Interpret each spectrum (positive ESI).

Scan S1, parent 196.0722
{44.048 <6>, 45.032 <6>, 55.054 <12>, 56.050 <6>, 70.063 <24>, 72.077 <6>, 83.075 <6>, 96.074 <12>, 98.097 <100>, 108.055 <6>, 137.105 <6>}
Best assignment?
Likely formula C6H14NO4P ([M+H]+, ion C6H15NO4P+). RT = 7.8 min.
Peak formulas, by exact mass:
98.097: C6H12N+ (H3PO4 lost)
56.050: C3H6N+ (C3H9O4P lost)
55.054: C4H7+ (C2H8NO4P lost)
45.032: C2H5O+ (C4H10NO3P lost)
44.048: C2H6N+ (C4H9O4P lost)

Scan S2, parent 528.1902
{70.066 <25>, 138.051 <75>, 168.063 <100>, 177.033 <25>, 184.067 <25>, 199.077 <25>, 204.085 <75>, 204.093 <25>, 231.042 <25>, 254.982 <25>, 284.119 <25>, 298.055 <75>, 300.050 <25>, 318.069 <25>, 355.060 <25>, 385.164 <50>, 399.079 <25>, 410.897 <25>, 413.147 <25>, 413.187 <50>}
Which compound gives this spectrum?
Ion formula probably C20H34NO15+. This scan alone may not settle the call. The spectrum may be mixed. RT = 7.9 min.
Possible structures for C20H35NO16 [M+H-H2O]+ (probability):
alpha-Man-(1->3)-Man-(1->4)-GlcNAc, CC(=O)NC1C(O)OC(CO)C(OC2OC(CO)C(O)C(OC3OC(CO)C(O)C(O)C3O)C2O)C1O: 0.12
alpha-Manp-(1->6)-Manp-(1->4)-GlcpNAc, CC(=O)NC1C(O)OC(CO)C(OC2OC(COC3OC(CO)C(O)C(O)C3O)C(O)C(O)C2O)C1O: 0.04
something else: 0.84
Peak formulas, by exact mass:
399.079: C13H19O14+ (C7H15NO lost)
254.982: C2H7O14+
204.085: C8H14NO5+
70.066: C4H8N+

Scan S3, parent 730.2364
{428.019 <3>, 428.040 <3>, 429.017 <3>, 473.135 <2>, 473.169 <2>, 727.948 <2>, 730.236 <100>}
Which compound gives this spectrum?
Ion formula probably C26H45NNaO21+. This scan alone may not settle the call. The spectrum may be mixed. RT = 7.8 min.
Possible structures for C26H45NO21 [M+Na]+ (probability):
CC(=O)NC1C(OC2C(CO)OC(OC3C(CO)OC(OC4C(CO)OC(O)C(O)C4O)C(O)C3O)C(O)C2O)OC(CO)C(O)C1O: 0.05
CC(=O)NC1C(OC2C(OCC3OC(O)C(O)C(OC4OC(CO)C(O)C(O)C4O)C3O)OC(CO)C(O)C2O)OC(CO)C(O)C1O: 0.04
Man3GlcNAc, CC(=O)NC1C(O)OC(CO)C(OC2OC(COC3OC(CO)C(O)C(O)C3O)C(O)C(OC3OC(CO)C(O)C(O)C3O)C2O)C1O: 0.03
beta-GalpNAc-(1->3)-Galp-(1->4)-Galp-(1->4)-Glcp, CC(=O)NC1C(OC2C(O)C(CO)OC(OC3C(CO)OC(OC4C(CO)OC(O)C(O)C4O)C(O)C3O)C2O)OC(CO)C(O)C1O: 0.03
something else: 0.85
Peak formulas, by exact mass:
730.236: C26H45NNaO21+ precursor
473.135: C13H29O18+
429.017: C12H13O17+

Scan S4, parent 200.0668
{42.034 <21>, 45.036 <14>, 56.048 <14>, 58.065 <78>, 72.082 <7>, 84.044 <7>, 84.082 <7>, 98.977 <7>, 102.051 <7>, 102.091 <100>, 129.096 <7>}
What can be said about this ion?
Likely formula C5H14NO5P ([M+H]+, ion C5H15NO5P+). RT = 7.9 min.
Possible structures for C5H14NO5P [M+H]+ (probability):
2-[2-hydroxyethyl(methyl)amino]ethyl dihydrogen phosphate, CN(CCO)CCOP(=O)(O)O (in silico): 0.22
something else: 0.78
Peak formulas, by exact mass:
102.091: C5H12NO+ (H3PO4 lost)
84.082: C5H10N+ (H5O5P lost)
84.044: C4H6NO+ (CH9O4P lost)
58.065: C3H8N+ (C2H7O5P lost)
42.034: C2H4N+ (C3H11O5P lost)

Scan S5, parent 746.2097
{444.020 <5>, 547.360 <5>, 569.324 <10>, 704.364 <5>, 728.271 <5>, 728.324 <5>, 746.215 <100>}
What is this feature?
Ion formula probably C26H45KNO21+. This ion alone may not settle the call. The spectrum may be mixed. RT = 7.8 min

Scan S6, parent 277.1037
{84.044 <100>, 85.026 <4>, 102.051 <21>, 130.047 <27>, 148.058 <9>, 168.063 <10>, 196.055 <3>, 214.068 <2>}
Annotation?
Small ions: 84.044 C4H6NO+. Possible markers: 84.044 (glutamate or glutamine fragment). No confident formula. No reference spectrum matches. RT = 7.8 min

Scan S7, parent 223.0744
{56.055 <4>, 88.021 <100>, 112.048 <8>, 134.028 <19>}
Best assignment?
Likely Cystathionine, NC(CCSCC(N)C(=O)O)C(=O)O (C7H14N2O4S, [M+H]+). Likely class: Carboxylic acids and derivatives. RT = 7.8 min.
Possible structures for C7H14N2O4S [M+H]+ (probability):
Cystathionine, NC(CCSCC(N)C(=O)O)C(=O)O: 0.87
something else: 0.13
Peak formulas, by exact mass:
134.028: C4H8NO2S+ (C3H7NO2 lost)
88.021: C3H6NS+ (C4H9NO4 lost)

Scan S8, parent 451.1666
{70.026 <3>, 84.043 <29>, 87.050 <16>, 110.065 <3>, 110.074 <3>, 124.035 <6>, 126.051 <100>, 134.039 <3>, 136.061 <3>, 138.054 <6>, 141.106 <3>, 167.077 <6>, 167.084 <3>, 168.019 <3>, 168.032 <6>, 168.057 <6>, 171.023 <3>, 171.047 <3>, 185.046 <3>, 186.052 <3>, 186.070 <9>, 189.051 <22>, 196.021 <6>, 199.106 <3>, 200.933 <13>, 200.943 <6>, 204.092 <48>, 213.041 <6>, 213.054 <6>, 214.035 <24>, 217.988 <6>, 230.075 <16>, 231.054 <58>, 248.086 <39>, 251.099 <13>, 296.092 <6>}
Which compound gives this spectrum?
Ion formula probably C16H27N4O11+. RT = 7.8 min.
Possible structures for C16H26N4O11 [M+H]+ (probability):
CC(=O)NC1C(NC(=O)CC(N)C(=O)NC(CC(=O)O)C(=O)O)OC(CO)C(O)C1O (in silico): 0.11
something else: 0.89
Peak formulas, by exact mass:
251.099: C7H15N4O6+
248.086: C8H14N3O6+
214.035: C8H8NO6+
213.054: C13H9O3+
189.051: C6H9N2O5+
138.054: C7H8NO2+

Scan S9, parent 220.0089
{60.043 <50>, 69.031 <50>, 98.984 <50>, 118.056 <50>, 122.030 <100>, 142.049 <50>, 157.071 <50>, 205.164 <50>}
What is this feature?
Ion formula probably C3H8N3NaO5P+. Much of the strong signal is not assigned to this ion. RT = 7.8 min

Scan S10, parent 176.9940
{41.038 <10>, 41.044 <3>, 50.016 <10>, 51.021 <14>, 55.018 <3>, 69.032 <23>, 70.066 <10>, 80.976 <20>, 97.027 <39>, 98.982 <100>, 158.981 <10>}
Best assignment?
Losses from the precursor: HPO3 to 97.027. Small ions: 41.038 C3H5+. No confident formula. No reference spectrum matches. RT = 7.9 min

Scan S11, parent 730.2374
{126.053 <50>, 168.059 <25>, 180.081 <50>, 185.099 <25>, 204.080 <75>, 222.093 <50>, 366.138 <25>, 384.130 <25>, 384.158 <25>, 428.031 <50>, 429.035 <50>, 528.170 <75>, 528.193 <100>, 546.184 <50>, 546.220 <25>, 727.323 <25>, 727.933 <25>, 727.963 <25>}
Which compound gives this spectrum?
Likely formula C26H45NO21 ([M+Na]+, ion C26H45NNaO21+). RT = 7.8 min.
Possible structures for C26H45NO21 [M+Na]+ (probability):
CC(=O)NC1C(OC2C(CO)OC(OC3C(CO)OC(OC4C(CO)OC(O)C(O)C4O)C(O)C3O)C(O)C2O)OC(CO)C(O)C1O: 0.08
CC(=O)NC1C(OC2C(OCC3OC(O)C(O)C(OC4OC(CO)C(O)C(O)C4O)C3O)OC(CO)C(O)C2O)OC(CO)C(O)C1O: 0.06
Man3GlcNAc, CC(=O)NC1C(O)OC(CO)C(OC2OC(COC3OC(CO)C(O)C(O)C3O)C(O)C(OC3OC(CO)C(O)C(O)C3O)C2O)C1O: 0.05
beta-GalpNAc-(1->3)-Galp-(1->4)-Galp-(1->4)-Glcp, CC(=O)NC1C(OC2C(O)C(CO)OC(OC3C(CO)OC(OC4C(CO)OC(O)C(O)C4O)C(O)C3O)C2O)OC(CO)C(O)C1O: 0.05
CC(=O)NC1C(OC2C(CO)OC(OCC3OC(OC4C(O)C(O)OC(CO)C4O)C(O)C(O)C3O)C(O)C2O)OC(CO)C(O)C1O: 0.04
something else: 0.72
Peak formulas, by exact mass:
546.220: C24H36NO13+ (C2H9NaO8 lost)
528.170: C23H30NO13+
429.035: C9H17O19+
384.130: C17H22NO9+
222.093: C15H12NO+
204.080: C15H10N+
180.081: C13H10N+
126.053: C4H9NNaO2+

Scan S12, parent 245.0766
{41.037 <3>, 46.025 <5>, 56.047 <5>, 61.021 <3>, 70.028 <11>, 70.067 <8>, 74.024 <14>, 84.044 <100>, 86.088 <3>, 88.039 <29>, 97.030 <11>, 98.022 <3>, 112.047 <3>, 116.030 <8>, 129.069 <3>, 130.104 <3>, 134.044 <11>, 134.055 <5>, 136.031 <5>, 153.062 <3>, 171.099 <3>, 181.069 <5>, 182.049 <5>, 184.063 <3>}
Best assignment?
Tentatively PyroGlu-Asp, O=C(O)CC(NC(=O)C1CCC(=O)N1)C(=O)O or a related isomer (C9H12N2O6, [M+H]+). RT = 7.9 min.
Possible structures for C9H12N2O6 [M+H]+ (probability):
PyroGlu-Asp, O=C(O)CC(NC(=O)C1CCC(=O)N1)C(=O)O: 0.40
something else: 0.60
Peak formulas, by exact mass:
134.044: C4H8NO4+ (C5H5NO2 lost)
88.039: C3H6NO2+ (C6H7NO4 lost)
84.044: C4H6NO+ (C5H7NO5 lost)
74.024: C2H4NO2+ (C7H9NO4 lost)
70.028: C3H4NO+ (C6H9NO5 lost)

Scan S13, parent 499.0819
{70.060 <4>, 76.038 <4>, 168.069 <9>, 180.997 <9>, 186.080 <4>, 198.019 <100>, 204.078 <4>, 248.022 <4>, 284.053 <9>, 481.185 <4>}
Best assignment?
Ranked ion formulas (unconfirmed): C19H19N2O14+, score 0.11. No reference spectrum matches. RT = 7.8 min

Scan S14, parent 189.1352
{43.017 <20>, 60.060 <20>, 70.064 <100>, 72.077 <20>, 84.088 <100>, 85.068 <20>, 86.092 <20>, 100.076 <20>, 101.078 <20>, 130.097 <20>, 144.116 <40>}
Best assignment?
Ion formula C7H17N4O2+; adduct and structure open. This scan alone may not settle the call. Much of the strong signal is not assigned to this ion. RT = 7.8 min

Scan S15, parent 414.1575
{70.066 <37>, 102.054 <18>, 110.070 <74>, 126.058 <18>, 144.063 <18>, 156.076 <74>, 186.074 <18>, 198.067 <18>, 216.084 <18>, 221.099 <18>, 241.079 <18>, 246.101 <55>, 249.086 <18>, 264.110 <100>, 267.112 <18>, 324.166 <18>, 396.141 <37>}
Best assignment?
Small ions: 102.054 C4H8NO2+, 70.066 C4H8N+. Possible markers: 70.066 (proline immonium). No confident formula. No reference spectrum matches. RT = 7.9 min

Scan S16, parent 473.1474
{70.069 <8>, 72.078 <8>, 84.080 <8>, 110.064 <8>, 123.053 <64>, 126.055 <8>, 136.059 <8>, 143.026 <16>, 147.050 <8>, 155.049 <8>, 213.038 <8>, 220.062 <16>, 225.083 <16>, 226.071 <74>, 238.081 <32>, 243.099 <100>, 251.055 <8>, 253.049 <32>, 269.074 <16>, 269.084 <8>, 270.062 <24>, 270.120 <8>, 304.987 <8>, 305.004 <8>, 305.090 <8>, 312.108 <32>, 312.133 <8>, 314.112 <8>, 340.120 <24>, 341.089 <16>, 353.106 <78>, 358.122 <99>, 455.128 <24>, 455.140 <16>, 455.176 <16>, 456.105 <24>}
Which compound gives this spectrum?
Losses from the precursor: H2O to 455.140. Small ions: 84.080 C5H10N+. No confident formula. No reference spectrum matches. RT = 7.8 min

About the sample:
Organism or sample type: Homo sapiens
MS platform: ABI Sciex 6600 TripleTOF
Strain: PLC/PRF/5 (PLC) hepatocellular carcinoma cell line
Material: Cultured cells
Genotype: wild type
This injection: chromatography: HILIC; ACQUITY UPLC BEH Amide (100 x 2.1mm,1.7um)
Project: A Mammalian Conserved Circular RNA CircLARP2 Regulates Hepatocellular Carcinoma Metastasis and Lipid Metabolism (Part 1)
